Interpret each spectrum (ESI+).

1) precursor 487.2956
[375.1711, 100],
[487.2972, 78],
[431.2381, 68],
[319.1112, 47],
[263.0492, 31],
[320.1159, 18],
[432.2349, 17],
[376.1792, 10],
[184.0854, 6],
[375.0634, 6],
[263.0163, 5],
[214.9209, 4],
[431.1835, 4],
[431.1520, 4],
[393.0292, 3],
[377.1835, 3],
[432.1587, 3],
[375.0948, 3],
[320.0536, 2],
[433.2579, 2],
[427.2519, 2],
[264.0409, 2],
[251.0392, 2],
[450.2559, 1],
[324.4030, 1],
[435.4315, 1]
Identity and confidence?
[M+H]+ of C29H43O4P; best candidate, uncertain: CC(C)(C)c1cc2c(c(C(C)(C)C)c1)OP(=O)(O)Oc1c(cc(C(C)(C)C)cc1C(C)(C)C)C2. Likely class: Organic phosphoric acids and derivatives. Observed at 6.9 min.
Ranked candidates for C29H43O4P [M+H]+: CC(C)(C)c1cc2c(c(C(C)(C)C)c1)OP(=O)(O)Oc1c(cc(C(C)(C)C)cc1C(C)(C)C)C2 (55%); COP1(=O)Oc2c(cc(C(C)(C)C)cc2C(C)(C)C)-c2cc(C(C)(C)C)cc(C(C)(C)C)c2O1 (3%); CC(C)(C)c1cc(C(C)(C)C)c2cc1Cc1cc(c(C(C)(C)C)cc1C(C)(C)C)OP(=O)(O)O2 (3%); not listed (39%)
Peak assignments: m/z 319.1112 C17H20O4P+; m/z 375.1711 C21H28O4P+; m/z 487.2972 C29H44O4P+ (precursor)

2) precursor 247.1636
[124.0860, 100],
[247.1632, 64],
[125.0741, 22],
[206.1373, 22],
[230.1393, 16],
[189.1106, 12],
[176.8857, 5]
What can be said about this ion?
Tentative composition C12H19N6+. This scan alone may not settle the call. Observed at 6.9 min.
Peak assignments: m/z 124.0860 C6H10N3+; m/z 189.1106 C10H13N4+ loss of C2H6N2; m/z 206.1373 C10H16N5+ loss of C2H3N; m/z 230.1393 C12H16N5+ loss of NH3; m/z 247.1632 C12H19N6+ (precursor)

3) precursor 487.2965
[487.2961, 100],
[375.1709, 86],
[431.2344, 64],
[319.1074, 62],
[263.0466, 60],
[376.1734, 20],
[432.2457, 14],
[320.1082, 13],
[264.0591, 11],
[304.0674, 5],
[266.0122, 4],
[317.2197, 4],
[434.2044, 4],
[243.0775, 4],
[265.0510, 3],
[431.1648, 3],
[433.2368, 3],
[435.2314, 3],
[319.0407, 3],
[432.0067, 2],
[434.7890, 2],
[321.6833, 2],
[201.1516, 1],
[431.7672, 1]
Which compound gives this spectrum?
[M+H]+ of C29H43O4P; best candidate, uncertain: CC(C)(C)c1cc2c(c(C(C)(C)C)c1)OP(=O)(O)Oc1c(cc(C(C)(C)C)cc1C(C)(C)C)C2. Likely class: Organic phosphoric acids and derivatives. Observed at 6.9 min.
Ranked candidates for C29H43O4P [M+H]+: CC(C)(C)c1cc2c(c(C(C)(C)C)c1)OP(=O)(O)Oc1c(cc(C(C)(C)C)cc1C(C)(C)C)C2 (52%); CC(C)(C)c1ccc2c(C(C)(C)C)c1Cc1c(C(C)(C)C)ccc(c1C(C)(C)C)OP(=O)(O)O2 (4%); COP1(=O)Oc2c(cc(C(C)(C)C)cc2C(C)(C)C)-c2cc(C(C)(C)C)cc(C(C)(C)C)c2O1 (4%); CC(C)(C)c1cc2c(c(C(C)(C)C)c1)Cc1c(cc(C(C)(C)C)cc1C(C)(C)C)OP(=O)(O)O2 (4%); not listed (36%)
Peak assignments: m/z 317.2197 C17H34O3P+; m/z 319.1074 C17H20O4P+; m/z 375.1709 C21H28O4P+; m/z 431.2344 C25H36O4P+ loss of C4H8; m/z 487.2961 C29H44O4P+ (precursor)

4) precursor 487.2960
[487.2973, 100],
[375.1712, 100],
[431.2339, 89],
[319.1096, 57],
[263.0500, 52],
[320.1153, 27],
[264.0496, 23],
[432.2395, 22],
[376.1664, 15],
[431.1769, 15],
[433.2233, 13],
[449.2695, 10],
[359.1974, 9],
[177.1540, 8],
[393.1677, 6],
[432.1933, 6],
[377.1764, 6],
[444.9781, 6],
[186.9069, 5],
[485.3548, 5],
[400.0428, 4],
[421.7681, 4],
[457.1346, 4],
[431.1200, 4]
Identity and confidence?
[M+H]+ of C29H43O4P; best candidate, uncertain: CC(C)(C)c1cc2c(c(C(C)(C)C)c1)OP(=O)(O)Oc1c(cc(C(C)(C)C)cc1C(C)(C)C)C2. Likely class: Organic phosphoric acids and derivatives. Observed at 6.9 min.
Ranked candidates for C29H43O4P [M+H]+: CC(C)(C)c1cc2c(c(C(C)(C)C)c1)OP(=O)(O)Oc1c(cc(C(C)(C)C)cc1C(C)(C)C)C2 (54%); COP1(=O)Oc2c(cc(C(C)(C)C)cc2C(C)(C)C)-c2cc(C(C)(C)C)cc(C(C)(C)C)c2O1 (3%); CC(C)(C)c1cc(C(C)(C)C)c2cc1Cc1cc(c(C(C)(C)C)cc1C(C)(C)C)OP(=O)(O)O2 (3%); not listed (40%)
Peak assignments: m/z 319.1096 C17H20O4P+; m/z 375.1712 C21H28O4P+; m/z 431.2339 C25H36O4P+ loss of C4H8; m/z 487.2973 C29H44O4P+ (precursor)

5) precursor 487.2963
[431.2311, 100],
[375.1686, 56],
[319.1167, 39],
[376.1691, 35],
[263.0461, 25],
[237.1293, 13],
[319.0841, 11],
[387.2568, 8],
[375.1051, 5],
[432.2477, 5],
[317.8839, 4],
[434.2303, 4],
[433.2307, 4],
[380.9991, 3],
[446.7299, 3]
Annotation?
[M+H]+ of C29H43O4P; best candidate, uncertain: CC(C)(C)c1cc2c(c(C(C)(C)C)c1)OP(=O)(O)Oc1c(cc(C(C)(C)C)cc1C(C)(C)C)C2. Likely class: Organic phosphoric acids and derivatives. This scan alone may not settle the call. Observed at 7.0 min.
Ranked candidates for C29H43O4P [M+H]+: CC(C)(C)c1cc2c(c(C(C)(C)C)c1)OP(=O)(O)Oc1c(cc(C(C)(C)C)cc1C(C)(C)C)C2 (51%); COP1(=O)Oc2c(cc(C(C)(C)C)cc2C(C)(C)C)-c2cc(C(C)(C)C)cc(C(C)(C)C)c2O1 (3%); CC(C)(C)c1cc(C(C)(C)C)c2cc1Cc1cc(c(C(C)(C)C)cc1C(C)(C)C)OP(=O)(O)O2 (3%); not listed (43%)
Peak assignments: m/z 375.1686 C21H28O4P+; m/z 431.2311 C25H36O4P+ loss of C4H8

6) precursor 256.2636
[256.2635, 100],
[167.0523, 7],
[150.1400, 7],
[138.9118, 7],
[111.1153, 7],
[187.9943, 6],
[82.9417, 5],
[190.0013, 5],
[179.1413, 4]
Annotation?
Tentative composition C16H34NO+. This scan alone may not settle the call. Observed at 7.1 min.

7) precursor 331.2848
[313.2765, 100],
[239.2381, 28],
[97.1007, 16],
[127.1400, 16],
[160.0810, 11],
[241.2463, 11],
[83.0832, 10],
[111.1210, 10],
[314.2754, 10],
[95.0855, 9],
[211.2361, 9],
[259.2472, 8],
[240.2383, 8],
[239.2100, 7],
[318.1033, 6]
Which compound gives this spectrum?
Composition C19H39O4+; not identified further. Observed at 7.2 min.

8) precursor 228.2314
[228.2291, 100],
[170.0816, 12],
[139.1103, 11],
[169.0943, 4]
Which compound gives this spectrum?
Tentative composition C14H30NO+. Observed at 7.2 min.

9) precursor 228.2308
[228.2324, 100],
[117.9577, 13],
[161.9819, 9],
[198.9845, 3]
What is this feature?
Composition C14H30NO+; not identified further. This scan alone may not settle the call. Observed at 7.3 min.

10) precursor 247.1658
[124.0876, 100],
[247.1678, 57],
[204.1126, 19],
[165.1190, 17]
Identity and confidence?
Composition C12H19N6+; not identified further. This scan alone may not settle the call. Observed at 7.3 min.
Peak assignments: m/z 124.0876 C6H10N3+; m/z 247.1678 C12H19N6+ (precursor)

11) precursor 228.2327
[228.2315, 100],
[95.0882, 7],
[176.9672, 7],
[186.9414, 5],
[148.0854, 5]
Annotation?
Tentative composition C14H30NO+. This scan alone may not settle the call. Observed at 7.3 min.

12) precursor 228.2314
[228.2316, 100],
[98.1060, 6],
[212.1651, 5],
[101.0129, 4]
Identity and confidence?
Tentative composition C14H30NO+. Observed at 7.3 min.

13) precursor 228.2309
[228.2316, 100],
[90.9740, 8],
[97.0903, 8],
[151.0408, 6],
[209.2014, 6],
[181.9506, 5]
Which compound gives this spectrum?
Tentative composition C14H30NO+. This scan alone may not settle the call. Observed at 7.3 min.

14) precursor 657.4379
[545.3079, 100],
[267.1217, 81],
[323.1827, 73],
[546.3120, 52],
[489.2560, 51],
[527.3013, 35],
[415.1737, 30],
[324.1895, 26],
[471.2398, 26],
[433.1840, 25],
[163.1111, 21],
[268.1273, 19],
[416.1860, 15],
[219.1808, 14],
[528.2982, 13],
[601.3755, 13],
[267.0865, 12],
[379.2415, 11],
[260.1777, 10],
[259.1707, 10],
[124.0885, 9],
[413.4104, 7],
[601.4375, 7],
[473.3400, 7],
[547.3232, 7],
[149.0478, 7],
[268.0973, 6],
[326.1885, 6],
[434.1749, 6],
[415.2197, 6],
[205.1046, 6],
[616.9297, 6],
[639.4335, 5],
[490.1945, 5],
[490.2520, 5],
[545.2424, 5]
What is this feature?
[M+H]+ of C39H60O8; best candidate, uncertain: CC(C)(C)c1cc(CCC(=O)OCC(CO)(CO)COC(=O)CCc2cc(C(C)(C)C)c(O)c(C(C)(C)C)c2)cc(C(C)(C)C)c1O. Likely class: Benzene and substituted derivatives. This scan alone may not settle the call. Observed at 7.4 min.
Ranked candidates for C39H60O8 [M+H]+: CC(C)(C)c1cc(CCC(=O)OCC(CO)(CO)COC(=O)CCc2cc(C(C)(C)C)c(O)c(C(C)(C)C)c2)cc(C(C)(C)C)c1O (52%); CC(C)(C)c1cc(CCC(=O)OCC(C)(COC(=O)CCc2cc(C(C)(C)C)c(O)c(C(C)(C)C)c2)C(O)O)cc(C(C)(C)C)c1O (3%); not listed (45%)
Peak assignments: m/z 163.1111 C11H15O+; m/z 205.1046 C9H17O5+; m/z 259.1707 C17H23O2+; m/z 267.0865 C13H15O6+; m/z 267.1217 C14H19O5+; m/z 323.1827 C18H27O5+; m/z 413.4104 C30H53+; m/z 415.1737 C23H27O7+; m/z 433.1840 C23H29O8+; m/z 471.2398 C27H35O7+; m/z 527.3013 C31H43O7+; m/z 545.3079 C31H45O8+; m/z 547.3232 C31H47O8+; m/z 601.3755 C35H53O8+ loss of C4H8; m/z 601.4375 C37H61O6+ loss of C2O2

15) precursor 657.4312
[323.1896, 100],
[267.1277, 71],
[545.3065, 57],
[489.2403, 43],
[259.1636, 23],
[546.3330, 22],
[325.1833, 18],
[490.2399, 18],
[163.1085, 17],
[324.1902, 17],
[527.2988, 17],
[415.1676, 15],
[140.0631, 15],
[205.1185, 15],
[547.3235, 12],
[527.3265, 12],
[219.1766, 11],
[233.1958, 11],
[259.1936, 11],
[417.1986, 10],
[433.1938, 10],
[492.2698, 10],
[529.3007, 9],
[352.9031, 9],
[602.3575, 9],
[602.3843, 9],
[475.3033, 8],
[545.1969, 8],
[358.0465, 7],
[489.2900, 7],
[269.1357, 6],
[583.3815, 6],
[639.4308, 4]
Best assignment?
Tentative composition C39H61O8+. This scan alone may not settle the call. Much of the strong signal is not assigned to this ion. Observed at 7.4 min.

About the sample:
Organism: Staphylococcus aureus
Acquired on: maXis
Preparation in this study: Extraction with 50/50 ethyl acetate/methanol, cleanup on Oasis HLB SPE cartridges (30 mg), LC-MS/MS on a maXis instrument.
Sample metadata: extract: ethyl acetate/methanol 50/50, SPE Oasis HLB; clinical group: atopic dermatitis; material: bacterial isolate extract
Title: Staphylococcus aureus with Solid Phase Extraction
Keywords: metabolomics, LC-MS
